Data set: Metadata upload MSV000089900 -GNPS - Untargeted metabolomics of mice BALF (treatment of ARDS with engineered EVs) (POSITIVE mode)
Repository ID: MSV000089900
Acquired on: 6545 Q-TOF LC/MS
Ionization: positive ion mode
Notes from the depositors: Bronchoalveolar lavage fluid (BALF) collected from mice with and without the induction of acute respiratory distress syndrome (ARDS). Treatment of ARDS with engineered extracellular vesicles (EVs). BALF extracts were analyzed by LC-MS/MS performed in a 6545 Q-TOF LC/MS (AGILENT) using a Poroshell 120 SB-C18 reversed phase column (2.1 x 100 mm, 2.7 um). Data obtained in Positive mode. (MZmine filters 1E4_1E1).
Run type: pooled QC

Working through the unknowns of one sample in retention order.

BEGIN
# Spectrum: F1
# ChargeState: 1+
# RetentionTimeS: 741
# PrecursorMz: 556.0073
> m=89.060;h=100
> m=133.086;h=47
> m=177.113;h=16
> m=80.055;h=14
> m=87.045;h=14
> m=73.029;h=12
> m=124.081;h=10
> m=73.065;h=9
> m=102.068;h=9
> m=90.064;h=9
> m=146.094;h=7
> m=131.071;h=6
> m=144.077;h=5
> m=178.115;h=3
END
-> No confident formula. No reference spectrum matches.

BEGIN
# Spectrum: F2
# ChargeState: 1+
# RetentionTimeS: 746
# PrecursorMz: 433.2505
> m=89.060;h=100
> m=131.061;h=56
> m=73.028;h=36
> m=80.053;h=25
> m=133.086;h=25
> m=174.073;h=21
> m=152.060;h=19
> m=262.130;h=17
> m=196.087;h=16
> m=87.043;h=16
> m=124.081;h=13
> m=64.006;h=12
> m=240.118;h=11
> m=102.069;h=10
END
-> No confident formula. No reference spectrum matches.

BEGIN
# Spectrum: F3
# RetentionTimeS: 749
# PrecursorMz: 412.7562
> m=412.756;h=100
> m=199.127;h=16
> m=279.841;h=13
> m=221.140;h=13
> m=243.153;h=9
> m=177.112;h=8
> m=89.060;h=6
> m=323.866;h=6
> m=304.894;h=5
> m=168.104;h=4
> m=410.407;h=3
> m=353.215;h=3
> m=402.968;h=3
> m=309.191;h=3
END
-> No confident formula. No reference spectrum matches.

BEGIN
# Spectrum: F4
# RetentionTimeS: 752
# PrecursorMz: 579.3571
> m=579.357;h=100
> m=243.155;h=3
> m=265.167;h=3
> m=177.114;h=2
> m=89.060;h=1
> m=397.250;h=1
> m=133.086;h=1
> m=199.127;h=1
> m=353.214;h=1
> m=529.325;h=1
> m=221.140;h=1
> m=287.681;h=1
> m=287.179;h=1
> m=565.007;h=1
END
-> No confident formula. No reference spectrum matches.

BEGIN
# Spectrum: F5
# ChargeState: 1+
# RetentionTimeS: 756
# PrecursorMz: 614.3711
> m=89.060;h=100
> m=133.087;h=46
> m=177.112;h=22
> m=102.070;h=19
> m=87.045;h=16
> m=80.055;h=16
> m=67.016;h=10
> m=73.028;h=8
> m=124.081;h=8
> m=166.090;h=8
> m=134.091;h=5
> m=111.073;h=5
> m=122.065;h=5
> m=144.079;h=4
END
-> No confident formula. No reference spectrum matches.

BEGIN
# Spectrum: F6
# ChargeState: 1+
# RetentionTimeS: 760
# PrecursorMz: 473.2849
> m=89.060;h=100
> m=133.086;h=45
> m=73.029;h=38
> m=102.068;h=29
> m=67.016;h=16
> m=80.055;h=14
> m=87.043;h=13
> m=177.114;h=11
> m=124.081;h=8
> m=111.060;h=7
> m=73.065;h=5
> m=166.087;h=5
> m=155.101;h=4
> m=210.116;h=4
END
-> No confident formula. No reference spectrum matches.

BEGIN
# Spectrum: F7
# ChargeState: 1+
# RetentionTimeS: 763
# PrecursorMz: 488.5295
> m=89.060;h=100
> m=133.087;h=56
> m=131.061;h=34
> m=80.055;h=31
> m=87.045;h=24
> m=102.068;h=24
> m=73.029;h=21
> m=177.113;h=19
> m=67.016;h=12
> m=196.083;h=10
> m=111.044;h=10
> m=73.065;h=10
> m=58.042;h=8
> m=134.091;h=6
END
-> No confident formula. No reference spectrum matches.

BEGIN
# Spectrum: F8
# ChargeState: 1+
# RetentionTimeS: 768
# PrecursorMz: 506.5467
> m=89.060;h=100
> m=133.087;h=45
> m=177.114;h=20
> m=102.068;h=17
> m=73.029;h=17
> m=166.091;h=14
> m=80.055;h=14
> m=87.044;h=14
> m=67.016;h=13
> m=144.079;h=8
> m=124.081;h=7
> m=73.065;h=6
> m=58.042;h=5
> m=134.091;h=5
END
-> No confident formula. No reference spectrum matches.

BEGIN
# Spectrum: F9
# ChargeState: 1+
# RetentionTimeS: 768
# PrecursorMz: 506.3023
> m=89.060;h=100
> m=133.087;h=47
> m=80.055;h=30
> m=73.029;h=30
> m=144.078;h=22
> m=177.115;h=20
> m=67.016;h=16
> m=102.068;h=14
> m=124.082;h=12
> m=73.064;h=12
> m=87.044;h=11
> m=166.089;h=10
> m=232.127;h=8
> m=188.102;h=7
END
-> No confident formula. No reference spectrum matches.

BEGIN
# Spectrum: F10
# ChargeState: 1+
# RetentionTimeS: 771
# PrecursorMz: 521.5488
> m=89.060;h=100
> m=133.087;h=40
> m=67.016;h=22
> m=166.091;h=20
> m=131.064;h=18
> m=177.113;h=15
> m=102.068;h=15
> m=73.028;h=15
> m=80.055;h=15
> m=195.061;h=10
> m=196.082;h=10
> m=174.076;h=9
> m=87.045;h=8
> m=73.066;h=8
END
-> No confident formula. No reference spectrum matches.

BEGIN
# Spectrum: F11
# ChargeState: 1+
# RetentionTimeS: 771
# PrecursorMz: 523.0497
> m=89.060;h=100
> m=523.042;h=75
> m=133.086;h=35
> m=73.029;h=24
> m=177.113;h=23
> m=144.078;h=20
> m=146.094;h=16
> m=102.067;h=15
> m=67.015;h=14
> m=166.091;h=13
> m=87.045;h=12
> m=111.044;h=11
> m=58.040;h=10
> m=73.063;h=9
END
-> No confident formula. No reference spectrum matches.

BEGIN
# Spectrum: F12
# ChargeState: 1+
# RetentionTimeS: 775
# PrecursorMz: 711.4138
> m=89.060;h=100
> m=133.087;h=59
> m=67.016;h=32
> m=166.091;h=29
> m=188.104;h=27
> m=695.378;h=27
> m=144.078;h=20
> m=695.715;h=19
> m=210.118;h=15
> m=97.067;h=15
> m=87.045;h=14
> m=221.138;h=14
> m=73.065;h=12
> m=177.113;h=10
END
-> No confident formula. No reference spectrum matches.

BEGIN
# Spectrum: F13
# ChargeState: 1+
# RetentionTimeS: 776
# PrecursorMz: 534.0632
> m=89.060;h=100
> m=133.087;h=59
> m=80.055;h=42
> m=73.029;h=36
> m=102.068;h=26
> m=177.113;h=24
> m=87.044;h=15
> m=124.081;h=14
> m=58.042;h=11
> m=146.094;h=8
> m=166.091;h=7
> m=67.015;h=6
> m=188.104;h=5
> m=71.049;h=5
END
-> No confident formula. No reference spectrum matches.

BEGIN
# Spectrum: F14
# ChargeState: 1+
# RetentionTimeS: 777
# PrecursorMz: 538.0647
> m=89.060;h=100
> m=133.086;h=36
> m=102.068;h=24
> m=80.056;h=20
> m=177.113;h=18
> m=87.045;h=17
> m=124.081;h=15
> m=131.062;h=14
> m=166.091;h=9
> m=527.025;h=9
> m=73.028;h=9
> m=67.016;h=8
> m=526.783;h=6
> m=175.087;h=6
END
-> No confident formula. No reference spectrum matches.

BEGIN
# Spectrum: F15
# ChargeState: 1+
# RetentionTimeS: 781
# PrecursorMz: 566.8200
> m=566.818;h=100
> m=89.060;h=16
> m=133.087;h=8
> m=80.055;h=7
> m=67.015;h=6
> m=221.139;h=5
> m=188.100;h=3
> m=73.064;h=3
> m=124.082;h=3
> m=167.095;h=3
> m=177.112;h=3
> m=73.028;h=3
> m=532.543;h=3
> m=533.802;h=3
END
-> No confident formula. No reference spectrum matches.

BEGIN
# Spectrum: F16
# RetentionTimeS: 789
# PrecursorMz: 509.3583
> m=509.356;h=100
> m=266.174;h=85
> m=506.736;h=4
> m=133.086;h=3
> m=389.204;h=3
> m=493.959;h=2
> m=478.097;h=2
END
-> Ion formula probably C26H50N2NaO6+. Another ion of the same compound would help confirm this. Estimated probability 0.66.

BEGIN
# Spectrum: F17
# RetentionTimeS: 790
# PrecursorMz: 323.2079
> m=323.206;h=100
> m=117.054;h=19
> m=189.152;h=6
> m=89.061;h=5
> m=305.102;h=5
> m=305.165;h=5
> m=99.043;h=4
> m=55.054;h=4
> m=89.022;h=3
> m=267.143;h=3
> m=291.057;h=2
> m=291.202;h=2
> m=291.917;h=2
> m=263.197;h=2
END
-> Composition C15H31O7+; not identified further. This scan alone may not settle the call.

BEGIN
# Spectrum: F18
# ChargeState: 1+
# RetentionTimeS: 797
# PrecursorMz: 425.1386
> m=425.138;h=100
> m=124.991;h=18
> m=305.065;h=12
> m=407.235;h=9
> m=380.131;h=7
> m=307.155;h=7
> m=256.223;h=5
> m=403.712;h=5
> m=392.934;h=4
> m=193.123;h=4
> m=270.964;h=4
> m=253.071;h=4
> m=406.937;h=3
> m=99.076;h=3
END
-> Composition C22H26KO6+; not identified further. Another ion of the same compound would help confirm this.

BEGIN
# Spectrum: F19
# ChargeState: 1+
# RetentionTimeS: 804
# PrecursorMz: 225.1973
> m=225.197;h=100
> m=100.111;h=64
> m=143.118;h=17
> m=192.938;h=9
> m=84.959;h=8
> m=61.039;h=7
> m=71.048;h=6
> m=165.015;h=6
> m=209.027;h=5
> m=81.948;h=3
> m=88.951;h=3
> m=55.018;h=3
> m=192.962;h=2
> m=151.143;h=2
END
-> [M+H]+ of C13H24N2O: Dicyclohexylurea, O=C(NC1CCCCC1)NC1CCCCC1. Class: Organic carbonic acids and derivatives. This scan alone may not settle the call. Estimated probability 0.91.
Structure candidates for C13H24N2O [M+H]+, most likely first: Dicyclohexylurea, O=C(NC1CCCCC1)NC1CCCCC1 (0.91) | something else (0.09)

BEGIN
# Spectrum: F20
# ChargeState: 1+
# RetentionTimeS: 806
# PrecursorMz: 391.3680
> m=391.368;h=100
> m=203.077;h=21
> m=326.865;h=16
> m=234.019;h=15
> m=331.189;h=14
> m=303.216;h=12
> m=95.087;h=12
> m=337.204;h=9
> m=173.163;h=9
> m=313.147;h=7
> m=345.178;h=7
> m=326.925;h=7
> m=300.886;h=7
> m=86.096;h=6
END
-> No confident formula. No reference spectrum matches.

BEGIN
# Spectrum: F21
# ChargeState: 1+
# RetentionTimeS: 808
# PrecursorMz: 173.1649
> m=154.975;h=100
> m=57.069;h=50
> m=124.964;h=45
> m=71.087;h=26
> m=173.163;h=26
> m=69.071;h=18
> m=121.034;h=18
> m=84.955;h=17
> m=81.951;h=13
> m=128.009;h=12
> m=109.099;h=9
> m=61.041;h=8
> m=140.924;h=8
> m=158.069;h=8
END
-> Ion formula probably C9H21N2O+. This scan alone may not settle the call. Much of the strong signal is not assigned to this ion.

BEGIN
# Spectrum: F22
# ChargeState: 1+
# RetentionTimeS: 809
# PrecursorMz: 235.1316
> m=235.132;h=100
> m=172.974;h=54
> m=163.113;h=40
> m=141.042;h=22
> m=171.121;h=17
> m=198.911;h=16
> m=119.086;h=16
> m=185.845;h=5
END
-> Ion formula probably C12H20NaO3+. This scan alone may not settle the call.

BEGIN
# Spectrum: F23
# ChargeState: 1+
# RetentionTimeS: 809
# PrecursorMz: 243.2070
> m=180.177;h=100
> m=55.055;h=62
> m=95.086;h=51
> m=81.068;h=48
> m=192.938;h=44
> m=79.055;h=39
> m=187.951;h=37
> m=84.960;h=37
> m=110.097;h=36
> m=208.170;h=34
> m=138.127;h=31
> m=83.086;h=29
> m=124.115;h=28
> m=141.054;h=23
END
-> Precursor loses H2O + NH3 to 208.170. No confident formula. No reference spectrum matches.

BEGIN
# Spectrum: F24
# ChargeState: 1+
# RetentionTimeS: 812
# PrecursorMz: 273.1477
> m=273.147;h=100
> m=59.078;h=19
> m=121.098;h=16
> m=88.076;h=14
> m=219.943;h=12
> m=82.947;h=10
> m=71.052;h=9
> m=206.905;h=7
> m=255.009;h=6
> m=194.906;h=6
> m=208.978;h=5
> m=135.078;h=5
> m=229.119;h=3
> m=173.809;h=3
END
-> Ion formula probably C15H22NaO3+. Another ion of the same compound would help confirm this.

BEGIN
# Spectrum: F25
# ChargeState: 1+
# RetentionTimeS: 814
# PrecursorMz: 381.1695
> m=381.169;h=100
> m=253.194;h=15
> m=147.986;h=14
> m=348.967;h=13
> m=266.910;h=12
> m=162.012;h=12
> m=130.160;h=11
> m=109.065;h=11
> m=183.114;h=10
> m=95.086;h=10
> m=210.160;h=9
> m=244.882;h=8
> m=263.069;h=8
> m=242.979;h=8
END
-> Main product ions: 263.069 C15H12NaO3+, 109.065 C7H9O+, 95.086 C7H11+. Ion formula probably C21H26NaO5+.

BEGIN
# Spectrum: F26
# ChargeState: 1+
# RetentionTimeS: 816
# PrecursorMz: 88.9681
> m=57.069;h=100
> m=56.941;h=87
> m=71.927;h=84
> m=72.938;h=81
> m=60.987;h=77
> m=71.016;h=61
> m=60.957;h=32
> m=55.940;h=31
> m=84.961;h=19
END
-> Reads as inorganic or metal-containing ion. Estimated probability 0.80.

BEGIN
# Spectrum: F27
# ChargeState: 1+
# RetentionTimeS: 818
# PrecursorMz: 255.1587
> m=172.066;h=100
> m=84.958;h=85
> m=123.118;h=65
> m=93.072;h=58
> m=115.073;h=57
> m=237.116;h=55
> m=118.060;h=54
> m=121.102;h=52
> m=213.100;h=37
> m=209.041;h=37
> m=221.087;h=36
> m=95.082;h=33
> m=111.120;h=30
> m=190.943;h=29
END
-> Ion formula probably C14H23O4+. The call may need more than this one scan. Much of the strong signal is not assigned to this ion.

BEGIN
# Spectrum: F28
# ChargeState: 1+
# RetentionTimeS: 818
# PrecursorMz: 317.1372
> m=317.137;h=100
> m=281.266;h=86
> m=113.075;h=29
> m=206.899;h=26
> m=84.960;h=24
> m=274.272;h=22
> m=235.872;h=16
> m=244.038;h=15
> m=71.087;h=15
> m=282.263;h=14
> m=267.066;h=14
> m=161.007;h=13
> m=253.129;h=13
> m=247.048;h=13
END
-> No confident formula. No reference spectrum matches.

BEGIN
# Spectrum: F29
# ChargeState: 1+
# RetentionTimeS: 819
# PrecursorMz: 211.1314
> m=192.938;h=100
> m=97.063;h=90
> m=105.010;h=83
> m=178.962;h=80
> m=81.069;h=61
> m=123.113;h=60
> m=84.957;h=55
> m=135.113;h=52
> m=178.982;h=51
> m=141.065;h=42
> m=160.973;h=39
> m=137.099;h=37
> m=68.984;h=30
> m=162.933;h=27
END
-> No confident formula. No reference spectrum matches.
